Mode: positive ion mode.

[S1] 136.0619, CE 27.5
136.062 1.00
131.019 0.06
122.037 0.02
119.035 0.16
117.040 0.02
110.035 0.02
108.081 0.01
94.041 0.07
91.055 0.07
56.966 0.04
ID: Best ion formula, uncertain: C5H6N5+. This spectrum alone may not be enough to confirm it.
Fragment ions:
  m/z 136.062 C5H6N5+ (precursor)
  m/z 119.035 C5H3N4+
  m/z 94.041 C4H4N3+

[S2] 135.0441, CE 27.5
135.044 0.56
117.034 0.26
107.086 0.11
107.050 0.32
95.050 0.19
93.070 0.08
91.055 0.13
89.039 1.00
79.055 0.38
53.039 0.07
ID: Ion C8H7O2+, likely [M+H]+ of C8H6O2; structure open.
Fragment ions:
  m/z 135.044 C8H7O2+ (precursor)
  m/z 117.034 C8H5O+
  m/z 107.050 C7H7O+
  m/z 91.055 C7H7+
  m/z 89.039 C7H5+
  m/z 79.055 C6H7+
  m/z 53.039 C4H5+
Chance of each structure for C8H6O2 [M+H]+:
  5% Phthalide, O=C1OCc2ccccc21
  5% cycloocta-2,5,7-triene-1,4-dione, O=c1ccccc(=O)cc1
  4% 4H-1-benzofuran-2-one, O=C1C=C2CC=CC=C2O1
  3% Phthalaldehyde, O=Cc1ccccc1C=O
  83% not listed

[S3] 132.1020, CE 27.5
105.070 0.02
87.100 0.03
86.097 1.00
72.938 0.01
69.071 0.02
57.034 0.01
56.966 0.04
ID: Tentatively Leucine, CC(C)CC(N)C(=O)O or a related isomer (C6H13NO2, [M+H]+). Likely class: Carboxylic acids and derivatives.
Fragment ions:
  m/z 86.097 C5H12N+
Chance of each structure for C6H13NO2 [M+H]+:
  62% Leucine, CC(C)CC(N)C(=O)O
  5% Isoleucine, CCC(C)C(N)C(=O)O
  33% not listed

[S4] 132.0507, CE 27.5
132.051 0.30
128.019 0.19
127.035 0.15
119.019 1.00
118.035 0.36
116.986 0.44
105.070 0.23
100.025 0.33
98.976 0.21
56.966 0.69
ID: Reads as magnesium adduct ion (MgC3H10NO3+).

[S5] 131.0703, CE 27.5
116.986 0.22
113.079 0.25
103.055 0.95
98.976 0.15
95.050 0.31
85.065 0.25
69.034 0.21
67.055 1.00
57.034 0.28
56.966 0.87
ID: Ion C6H11O3+, likely [M+H]+ of C6H10O3; structure open.
Fragment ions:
  m/z 95.050 C6H7O+
  m/z 85.065 C5H9O+
  m/z 69.034 C4H5O+
  m/z 67.055 C5H7+
  m/z 57.034 C3H5O+

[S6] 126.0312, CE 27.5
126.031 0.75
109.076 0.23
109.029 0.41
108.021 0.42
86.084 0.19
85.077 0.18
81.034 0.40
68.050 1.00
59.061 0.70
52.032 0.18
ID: Losses from the precursor: H2O to 108.021, C2H2O3 to 52.032. Low-mass fragments fit 109.029 C6H5O2+. No formula scored well. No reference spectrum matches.

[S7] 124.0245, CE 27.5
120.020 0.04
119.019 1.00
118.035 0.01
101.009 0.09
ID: Reads as magnesium adduct ion (MgC4H6NO2+).

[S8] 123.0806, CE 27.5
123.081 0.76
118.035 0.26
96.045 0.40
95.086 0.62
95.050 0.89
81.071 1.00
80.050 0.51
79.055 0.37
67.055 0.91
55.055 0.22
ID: Ion C8H11O+, likely [M+H]+ of C8H10O; structure open.
Fragment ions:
  m/z 123.081 C8H11O+ (precursor)
  m/z 95.086 C7H11+
  m/z 95.050 C6H7O+
  m/z 81.071 C6H9+
  m/z 79.055 C6H7+
  m/z 67.055 C5H7+
  m/z 55.055 C4H7+
Chance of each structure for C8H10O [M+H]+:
  6% 4-Ethylphenol, CCc1ccc(O)cc1
  3% 2-Phenylethanol, OCCc1ccccc1
  3% 2-Ethylphenol, CCc1ccccc1O
  88% not listed

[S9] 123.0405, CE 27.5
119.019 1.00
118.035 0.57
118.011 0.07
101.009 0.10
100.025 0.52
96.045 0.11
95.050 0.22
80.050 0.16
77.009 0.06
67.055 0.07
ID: Reads as magnesium adduct ion (MgC4H7N2O+).

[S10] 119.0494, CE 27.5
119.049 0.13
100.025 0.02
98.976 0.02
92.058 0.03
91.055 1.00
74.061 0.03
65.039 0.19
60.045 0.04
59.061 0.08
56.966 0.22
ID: Best ion formula, uncertain: C8H7O+. This spectrum alone may not be enough to confirm it.
Fragment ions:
  m/z 119.049 C8H7O+ (precursor)
  m/z 91.055 C7H7+
  m/z 65.039 C5H5+
Chance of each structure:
  30% Phenylacetic acid, O=C(O)Cc1ccccc1 as [M+H-H2O]+
  3% 4-ethenylidenecyclohexa-2,5-dien-1-one, C=C=C1C=CC(=O)C=C1 as [M+H]+
  67% not listed

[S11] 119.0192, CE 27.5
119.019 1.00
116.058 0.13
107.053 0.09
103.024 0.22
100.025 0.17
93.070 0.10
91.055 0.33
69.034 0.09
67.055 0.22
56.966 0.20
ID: No formula scored well. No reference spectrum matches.

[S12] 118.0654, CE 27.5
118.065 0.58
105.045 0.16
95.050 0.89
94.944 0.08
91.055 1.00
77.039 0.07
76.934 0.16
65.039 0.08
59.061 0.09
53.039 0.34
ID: Best ion formula, uncertain: C8H8N+.
Fragment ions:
  m/z 118.065 C8H8N+ (precursor)
  m/z 91.055 C7H7+
  m/z 77.039 C6H5+
  m/z 65.039 C5H5+
  m/z 53.039 C4H5+

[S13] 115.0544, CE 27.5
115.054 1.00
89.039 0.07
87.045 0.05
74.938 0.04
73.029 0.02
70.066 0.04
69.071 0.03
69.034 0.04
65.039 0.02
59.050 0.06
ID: Low-mass fragments fit 89.039 C7H5+. No formula scored well. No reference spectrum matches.

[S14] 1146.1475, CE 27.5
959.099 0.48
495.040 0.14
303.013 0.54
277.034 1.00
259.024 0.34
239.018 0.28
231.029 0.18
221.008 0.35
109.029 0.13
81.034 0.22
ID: Low-mass fragments fit 109.029 C6H5O2+. No formula scored well. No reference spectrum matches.

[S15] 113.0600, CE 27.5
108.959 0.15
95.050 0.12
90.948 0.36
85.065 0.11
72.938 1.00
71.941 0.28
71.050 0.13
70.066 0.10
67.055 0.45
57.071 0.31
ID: Ion C6H9O2+, likely [M+H]+ of C6H8O2; structure open.

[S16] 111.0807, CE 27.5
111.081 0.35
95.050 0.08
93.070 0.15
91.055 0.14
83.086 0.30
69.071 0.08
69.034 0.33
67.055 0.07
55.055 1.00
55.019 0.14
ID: Ion C7H11O+, likely [M+H]+ of C7H10O; structure open.
Fragment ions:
  m/z 111.081 C7H11O+ (precursor)
  m/z 95.050 C6H7O+
  m/z 93.070 C7H9+
  m/z 83.086 C6H11+
  m/z 69.071 C5H9+
  m/z 69.034 C4H5O+
  m/z 67.055 C5H7+
  m/z 55.055 C4H7+
  m/z 55.019 C3H3O+

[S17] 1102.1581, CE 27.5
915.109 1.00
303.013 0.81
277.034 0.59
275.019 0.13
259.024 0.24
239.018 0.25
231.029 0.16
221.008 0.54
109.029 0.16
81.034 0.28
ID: Ion C46H40NO31+, likely [M+NH4]+ of C46H36O31; structure open. Likely class: Tannins.
Fragment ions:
  m/z 915.109 C39H31O26+
  m/z 277.034 C13H9O7+
  m/z 275.019 C13H7O7+
  m/z 259.024 C13H7O6+
  m/z 239.018 C10H7O7+
  m/z 231.029 C12H7O5+
  m/z 109.029 C6H5O2+
  m/z 81.034 C5H5O+
Chance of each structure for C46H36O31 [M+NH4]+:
  14% O=C(OC1OC2COC(=O)c3cc(O)c(O)c(O)c3-c3c(cc(O)c(O)c3O)C(=O)OC3C2OC(=O)C24CC5(O)OC6(OCC(O)C6O)C2OC2(O)C4c4c(cc(O)c(O)c4OC52O)C(=O)OC13)c1cc(O)c(O)c(O)c1
  8% O=C(OC1OC2COC(=O)c3cc(O)c(O)c(O)c3-c3c(cc(O)c(O)c3O)C(=O)OC3C2OC(=O)C24CC5(O)OC6(OCC(O)C6O)C2OC5(O)C2(O)Oc5c(O)c(O)cc(c5C42)C(=O)OC13)c1cc(O)c(O)c(O)c1
  78% not listed

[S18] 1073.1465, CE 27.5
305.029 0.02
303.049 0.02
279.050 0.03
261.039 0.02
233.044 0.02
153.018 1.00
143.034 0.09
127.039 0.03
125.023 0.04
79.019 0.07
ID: Best ion formula, uncertain: C49H37O28+.
Fragment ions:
  m/z 153.018 C7H5O4+
  m/z 143.034 C6H7O4+
  m/z 125.023 C6H5O3+
  m/z 79.019 C5H3O+

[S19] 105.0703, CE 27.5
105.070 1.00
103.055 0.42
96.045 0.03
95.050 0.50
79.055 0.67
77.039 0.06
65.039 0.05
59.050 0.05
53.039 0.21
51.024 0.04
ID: Composition C8H9+; not identified further.

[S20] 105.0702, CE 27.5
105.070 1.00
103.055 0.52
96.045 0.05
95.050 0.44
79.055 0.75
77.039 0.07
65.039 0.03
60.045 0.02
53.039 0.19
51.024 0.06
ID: Low-mass fragments fit 103.055 C8H7+. No formula scored well. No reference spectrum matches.

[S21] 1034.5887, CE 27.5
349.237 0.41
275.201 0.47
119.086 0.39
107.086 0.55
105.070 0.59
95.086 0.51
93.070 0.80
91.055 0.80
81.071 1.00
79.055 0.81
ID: Low-mass fragments fit 119.086 C9H11+, 107.086 C8H11+, 105.070 C8H9+, 95.086 C7H11+, 93.070 C7H9+, 91.055 C7H7+. Often a marker: 91.055 (benzyl or tropylium); isomers are possible. No formula scored well. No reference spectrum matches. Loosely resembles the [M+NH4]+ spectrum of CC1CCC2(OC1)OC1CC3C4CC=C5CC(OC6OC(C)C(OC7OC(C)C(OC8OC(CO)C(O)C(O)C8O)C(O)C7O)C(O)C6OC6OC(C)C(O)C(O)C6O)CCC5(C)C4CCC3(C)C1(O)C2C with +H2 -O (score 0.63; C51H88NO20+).

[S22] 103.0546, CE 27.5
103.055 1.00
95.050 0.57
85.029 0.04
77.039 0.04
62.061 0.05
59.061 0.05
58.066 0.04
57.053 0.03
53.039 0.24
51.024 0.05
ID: Best ion formula, uncertain: C8H7+. This spectrum alone may not be enough to confirm it.

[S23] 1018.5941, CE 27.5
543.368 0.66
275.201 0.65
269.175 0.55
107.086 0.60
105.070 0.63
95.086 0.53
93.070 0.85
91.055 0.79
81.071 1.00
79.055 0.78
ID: Best ion formula, uncertain: C51H88NO19+.
Fragment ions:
  m/z 275.201 C18H27O2+
  m/z 269.175 C15H25O4+
  m/z 107.086 C8H11+
  m/z 105.070 C8H9+
  m/z 95.086 C7H11+
  m/z 93.070 C7H9+
  m/z 91.055 C7H7+
  m/z 81.071 C6H9+
  m/z 79.055 C6H7+

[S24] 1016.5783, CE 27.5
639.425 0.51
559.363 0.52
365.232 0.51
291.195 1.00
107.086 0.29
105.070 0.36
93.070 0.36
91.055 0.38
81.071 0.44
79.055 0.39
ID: Best ion formula, uncertain: C51H86NO19+.
Fragment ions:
  m/z 639.425 C39H59O7+
  m/z 559.363 C33H51O7+
  m/z 365.232 C21H33O5+
  m/z 291.195 C18H27O3+
  m/z 107.086 C8H11+
  m/z 105.070 C8H9+
  m/z 93.070 C7H9+
  m/z 91.055 C7H7+
  m/z 81.071 C6H9+
  m/z 79.055 C6H7+

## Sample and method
Species named by the depositors: Triadica sebifera
Instrument: Q Exactive
Study: Reference metabolome of Triadica sebifera, several tissues, redundant spectra removed
